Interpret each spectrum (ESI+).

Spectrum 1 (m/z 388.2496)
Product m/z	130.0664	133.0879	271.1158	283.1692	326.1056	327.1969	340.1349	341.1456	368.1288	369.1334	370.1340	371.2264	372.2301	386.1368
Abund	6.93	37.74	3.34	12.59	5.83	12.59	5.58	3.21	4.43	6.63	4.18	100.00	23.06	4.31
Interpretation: Composition C16H38NO9+; not identified further. Likely class: Organooxygen compounds. A better scan would help confirm this. Estimated probability 0.95. Retention 399 s.
Fragment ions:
327.1969 = C14H31O8+ loss of C2H7NO
371.2264 = C16H35O9+ loss of NH3

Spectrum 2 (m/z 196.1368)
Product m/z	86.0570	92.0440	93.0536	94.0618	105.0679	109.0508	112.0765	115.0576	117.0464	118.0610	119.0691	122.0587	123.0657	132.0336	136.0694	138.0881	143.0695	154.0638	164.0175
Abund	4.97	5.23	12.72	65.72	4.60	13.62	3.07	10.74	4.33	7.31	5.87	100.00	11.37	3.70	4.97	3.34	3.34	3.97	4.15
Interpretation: No confident match or formula. Retention 418 s.

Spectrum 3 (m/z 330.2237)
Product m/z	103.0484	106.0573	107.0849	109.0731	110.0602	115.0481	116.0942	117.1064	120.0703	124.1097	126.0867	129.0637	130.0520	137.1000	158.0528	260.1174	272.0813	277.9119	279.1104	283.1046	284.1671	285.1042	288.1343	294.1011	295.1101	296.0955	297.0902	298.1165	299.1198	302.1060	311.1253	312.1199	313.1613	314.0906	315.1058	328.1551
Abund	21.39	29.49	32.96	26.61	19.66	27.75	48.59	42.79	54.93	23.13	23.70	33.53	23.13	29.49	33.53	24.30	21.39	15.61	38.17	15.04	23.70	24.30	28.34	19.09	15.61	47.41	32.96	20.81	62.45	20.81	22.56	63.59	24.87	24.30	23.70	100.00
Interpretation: Fragments with one fitting formula: 115.0481 C4H7N2O2+, 103.0484 C3H7N2O2+. Retention 423 s.

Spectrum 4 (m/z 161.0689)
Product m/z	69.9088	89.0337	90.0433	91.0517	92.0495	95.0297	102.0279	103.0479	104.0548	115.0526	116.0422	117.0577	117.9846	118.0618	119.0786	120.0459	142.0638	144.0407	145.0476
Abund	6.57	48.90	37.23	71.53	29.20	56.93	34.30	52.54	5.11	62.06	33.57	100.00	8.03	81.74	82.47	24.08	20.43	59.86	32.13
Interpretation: Losses from the precursor: NH3 to 144.0407, HNCO to 118.0618. Retention 424 s.

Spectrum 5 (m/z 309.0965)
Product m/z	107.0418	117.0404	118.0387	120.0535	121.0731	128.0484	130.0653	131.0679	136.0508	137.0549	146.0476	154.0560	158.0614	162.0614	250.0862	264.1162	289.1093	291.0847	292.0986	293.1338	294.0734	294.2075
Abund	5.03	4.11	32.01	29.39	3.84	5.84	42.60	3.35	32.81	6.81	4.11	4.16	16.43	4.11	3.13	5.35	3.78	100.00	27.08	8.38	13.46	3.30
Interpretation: Losses from the precursor: H2O to 291.0847. Candidate ion formulas, none certain: C9H18N4O6P+ (score 0.28, explains 83%). Retention 426 s.

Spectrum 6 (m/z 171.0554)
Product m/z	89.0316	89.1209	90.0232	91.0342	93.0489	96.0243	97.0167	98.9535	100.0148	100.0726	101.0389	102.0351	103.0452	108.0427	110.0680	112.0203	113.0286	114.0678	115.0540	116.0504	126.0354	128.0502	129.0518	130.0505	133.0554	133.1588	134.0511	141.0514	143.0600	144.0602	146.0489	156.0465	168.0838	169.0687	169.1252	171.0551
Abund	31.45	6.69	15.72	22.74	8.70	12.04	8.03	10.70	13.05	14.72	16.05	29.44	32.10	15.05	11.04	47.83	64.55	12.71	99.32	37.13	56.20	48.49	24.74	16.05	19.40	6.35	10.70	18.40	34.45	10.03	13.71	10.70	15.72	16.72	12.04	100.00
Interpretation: Losses from the precursor: CO to 143.0600, HNCO to 128.0502. Retention 433 s.

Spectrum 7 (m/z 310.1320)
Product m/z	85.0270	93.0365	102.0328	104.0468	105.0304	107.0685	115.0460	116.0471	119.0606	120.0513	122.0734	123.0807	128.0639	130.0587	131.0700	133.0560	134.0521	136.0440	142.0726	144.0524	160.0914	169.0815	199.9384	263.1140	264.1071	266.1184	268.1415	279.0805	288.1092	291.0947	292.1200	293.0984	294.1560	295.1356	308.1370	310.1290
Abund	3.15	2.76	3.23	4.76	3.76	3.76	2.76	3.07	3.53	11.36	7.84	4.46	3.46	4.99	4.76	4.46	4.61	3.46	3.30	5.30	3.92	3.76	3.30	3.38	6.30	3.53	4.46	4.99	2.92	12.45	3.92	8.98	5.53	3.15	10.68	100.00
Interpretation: Losses from the precursor: H2O to 292.1200. Fragments with one fitting formula: 107.0685 C4H11O3+. Retention 437 s.

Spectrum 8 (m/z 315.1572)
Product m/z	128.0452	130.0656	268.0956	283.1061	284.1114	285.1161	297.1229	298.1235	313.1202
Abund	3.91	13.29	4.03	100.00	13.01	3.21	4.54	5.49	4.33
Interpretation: Not annotated. Retention 438 s.

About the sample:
Organism or sample type: Bacteria (unidentified marine isolate)
Mass spectrometer: micrOTOF-Q II
Study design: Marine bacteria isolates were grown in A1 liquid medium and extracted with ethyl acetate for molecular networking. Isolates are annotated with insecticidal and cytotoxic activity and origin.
Material: bacterial culture extract
Method: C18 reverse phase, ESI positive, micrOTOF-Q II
Insecticidal activity class: C
Medium: A1 liquid medium
Extract: ethyl acetate
Data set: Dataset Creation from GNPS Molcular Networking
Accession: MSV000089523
